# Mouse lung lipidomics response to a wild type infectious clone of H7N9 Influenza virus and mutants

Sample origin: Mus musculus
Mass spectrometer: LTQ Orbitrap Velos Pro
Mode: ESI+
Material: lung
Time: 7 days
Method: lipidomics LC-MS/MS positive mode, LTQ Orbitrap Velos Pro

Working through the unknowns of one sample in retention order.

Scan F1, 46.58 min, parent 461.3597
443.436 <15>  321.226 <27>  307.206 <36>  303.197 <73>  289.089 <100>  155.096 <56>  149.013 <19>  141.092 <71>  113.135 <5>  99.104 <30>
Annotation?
Tentative composition C29H49O4+. Another ion of the same compound would help confirm this. Some main peaks are unassigned, so the spectrum may be mixed.

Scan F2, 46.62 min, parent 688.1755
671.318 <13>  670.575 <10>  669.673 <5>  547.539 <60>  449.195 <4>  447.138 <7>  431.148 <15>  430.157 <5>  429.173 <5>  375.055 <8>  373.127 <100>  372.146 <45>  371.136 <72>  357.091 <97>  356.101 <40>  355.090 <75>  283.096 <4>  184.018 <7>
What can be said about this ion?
Likely siloxane background ion. A better scan would help confirm this.

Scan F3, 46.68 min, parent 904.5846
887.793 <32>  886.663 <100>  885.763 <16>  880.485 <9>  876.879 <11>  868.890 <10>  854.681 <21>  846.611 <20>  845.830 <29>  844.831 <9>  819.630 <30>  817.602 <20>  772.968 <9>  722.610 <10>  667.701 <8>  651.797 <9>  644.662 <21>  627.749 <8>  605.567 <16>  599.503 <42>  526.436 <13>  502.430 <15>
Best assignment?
Tentative composition C47H87NO13P+. Some main peaks are unassigned, so the spectrum may be mixed.

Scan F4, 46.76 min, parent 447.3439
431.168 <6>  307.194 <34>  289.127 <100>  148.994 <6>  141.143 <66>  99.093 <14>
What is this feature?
Tentative composition C28H47O4+. Some main peaks are unassigned, so the spectrum may be mixed.

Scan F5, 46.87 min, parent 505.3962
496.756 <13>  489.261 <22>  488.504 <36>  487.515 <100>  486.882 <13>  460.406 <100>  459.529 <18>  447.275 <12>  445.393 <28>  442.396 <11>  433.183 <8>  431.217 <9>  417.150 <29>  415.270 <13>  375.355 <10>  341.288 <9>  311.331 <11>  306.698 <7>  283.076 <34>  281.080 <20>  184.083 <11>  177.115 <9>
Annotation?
Likely siloxane background ion. A better scan would help confirm this.

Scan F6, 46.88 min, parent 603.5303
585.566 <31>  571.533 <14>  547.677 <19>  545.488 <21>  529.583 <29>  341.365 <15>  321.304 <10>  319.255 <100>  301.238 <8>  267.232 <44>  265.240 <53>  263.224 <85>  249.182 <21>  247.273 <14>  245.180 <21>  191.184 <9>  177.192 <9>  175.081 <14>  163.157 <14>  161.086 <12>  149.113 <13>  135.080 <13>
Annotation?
Tentative composition C39H71O4+.

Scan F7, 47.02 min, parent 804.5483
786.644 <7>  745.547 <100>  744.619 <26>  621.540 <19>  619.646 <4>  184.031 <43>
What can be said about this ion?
A weak lead: PC 38:7, C46H78NO8P, [M+H]+. A better scan would help confirm this.

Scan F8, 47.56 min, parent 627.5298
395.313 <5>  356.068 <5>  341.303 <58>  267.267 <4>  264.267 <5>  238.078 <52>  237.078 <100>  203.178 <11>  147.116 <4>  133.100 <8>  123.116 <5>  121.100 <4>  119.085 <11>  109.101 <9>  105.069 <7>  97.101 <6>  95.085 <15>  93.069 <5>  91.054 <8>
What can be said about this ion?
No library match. No confident formula. By mass alone: 133.100 C10H13+, 123.116 C9H15+, 119.085 C9H11+, 109.101 C8H13+, 105.069 C8H9+, 97.101 C7H13+, 95.085 C7H11+, 91.054 C7H7+.

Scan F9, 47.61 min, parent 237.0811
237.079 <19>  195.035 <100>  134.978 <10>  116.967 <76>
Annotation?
Reads as calcium adduct ion (CaC8H21O3S+).

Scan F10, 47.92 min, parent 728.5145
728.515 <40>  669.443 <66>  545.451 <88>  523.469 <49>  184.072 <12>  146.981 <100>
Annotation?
Ion C38H76NNaO8P+, likely [M+Na]+ of C38H76NO8P; structure open.

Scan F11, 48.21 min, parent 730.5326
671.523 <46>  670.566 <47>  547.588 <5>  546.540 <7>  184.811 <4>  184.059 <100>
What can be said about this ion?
Tentative composition C40H77NO8P+. A better scan would help confirm this.

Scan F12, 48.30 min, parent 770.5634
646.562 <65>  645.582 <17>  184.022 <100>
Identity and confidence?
Tentative composition C43H81NO8P+. A better scan would help confirm this.

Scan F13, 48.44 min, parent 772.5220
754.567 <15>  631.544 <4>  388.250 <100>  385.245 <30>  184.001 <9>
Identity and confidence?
The ion is C45H75NO7P+. A better scan would help confirm this.

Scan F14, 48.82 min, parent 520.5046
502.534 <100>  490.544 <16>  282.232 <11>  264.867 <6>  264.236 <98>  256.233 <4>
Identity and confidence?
The ion is C34H66NO2+. A better scan would help confirm this. Some main peaks are unassigned, so the spectrum may be mixed.

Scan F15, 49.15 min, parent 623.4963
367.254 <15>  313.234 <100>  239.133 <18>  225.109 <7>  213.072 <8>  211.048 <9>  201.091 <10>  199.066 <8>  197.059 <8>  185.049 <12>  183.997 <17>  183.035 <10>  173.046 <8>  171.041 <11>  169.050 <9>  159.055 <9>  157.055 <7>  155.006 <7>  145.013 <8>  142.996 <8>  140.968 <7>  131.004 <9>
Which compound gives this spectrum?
The ion is C41H67O4+. A better scan would help confirm this. Some main peaks are unassigned, so the spectrum may be mixed.

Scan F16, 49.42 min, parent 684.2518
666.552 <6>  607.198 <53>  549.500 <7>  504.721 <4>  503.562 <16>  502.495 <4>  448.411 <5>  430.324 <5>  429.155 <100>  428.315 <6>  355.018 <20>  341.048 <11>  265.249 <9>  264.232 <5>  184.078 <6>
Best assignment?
Likely siloxane background ion. A better scan would help confirm this.

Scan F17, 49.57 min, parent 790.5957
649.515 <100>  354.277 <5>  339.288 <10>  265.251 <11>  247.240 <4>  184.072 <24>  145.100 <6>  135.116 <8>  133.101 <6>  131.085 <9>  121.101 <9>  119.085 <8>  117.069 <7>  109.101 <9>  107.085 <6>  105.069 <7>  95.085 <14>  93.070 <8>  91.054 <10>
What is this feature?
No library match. No confident formula. By mass alone: 135.116 C10H15+, 131.085 C10H11+, 121.101 C9H13+, 119.085 C9H11+, 109.101 C8H13+, 95.085 C7H11+, 93.070 C7H9+, 91.054 C7H7+.

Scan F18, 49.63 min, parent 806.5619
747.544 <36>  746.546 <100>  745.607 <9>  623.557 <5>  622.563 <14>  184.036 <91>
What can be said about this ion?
Ion C46H81NO8P+, likely [M+H]+ of C46H80NO8P; structure open.

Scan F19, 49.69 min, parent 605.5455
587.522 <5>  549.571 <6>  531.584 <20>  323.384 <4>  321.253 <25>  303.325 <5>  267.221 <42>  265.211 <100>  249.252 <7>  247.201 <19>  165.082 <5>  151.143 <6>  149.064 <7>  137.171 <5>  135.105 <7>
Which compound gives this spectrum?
The ion is C39H73O4+. A better scan would help confirm this.

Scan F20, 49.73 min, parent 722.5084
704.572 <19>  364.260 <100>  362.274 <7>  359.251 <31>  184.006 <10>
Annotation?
Tentative composition C41H73NO7P+. Likely class: Glycerophospholipids. A better scan would help confirm this.

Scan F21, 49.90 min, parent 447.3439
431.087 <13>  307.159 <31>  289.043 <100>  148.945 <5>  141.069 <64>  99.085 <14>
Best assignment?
Tentative composition C28H47O4+. A better scan would help confirm this. Some main peaks are unassigned, so the spectrum may be mixed.

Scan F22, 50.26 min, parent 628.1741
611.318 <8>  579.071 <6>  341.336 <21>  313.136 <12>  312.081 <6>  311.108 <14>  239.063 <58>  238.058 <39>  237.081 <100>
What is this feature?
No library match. No confident formula.
